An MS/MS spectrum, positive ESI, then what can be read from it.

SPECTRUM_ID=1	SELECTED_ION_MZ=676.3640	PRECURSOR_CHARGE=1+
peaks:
- '70.0660' '100' C4H8N+
- '86.0971' '32' C5H12N+
- '229.1554' '24' C11H21N2O3+
- '155.0821' '20' C7H11N2O2+
- '127.0869' '19' C6H11N2O+
- '136.0763' '15' C8H10NO+
- '183.1494' '14' C10H19N2O+
- '72.0816' '14' C4H10N+
- '110.0718' '13' C5H8N3+
- '120.0815' '11' C8H10N+
- '84.0816' '11' C5H10N+
- '84.0452' '10' C4H6NO+
- '217.1176' '8'
- '129.1029' '8' C6H13N2O+
- '86.0609' '7' C4H8NO+
- '171.0768' '7' C7H11N2O3+
- '116.0712' '7' C5H10NO2+
- '102.0555' '6' C4H8NO2+
-> Tentative composition C32H50N7O9+. RT 4.5 min.

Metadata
Organism: Bacteroides thetaiotaomicron
Instrument: Q Exactive
Strain: VPI-5482
Time: 24 h
Method: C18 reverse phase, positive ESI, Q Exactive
Extract: methanol-water 1:1
Treatment: chemical mixture added
Dataset: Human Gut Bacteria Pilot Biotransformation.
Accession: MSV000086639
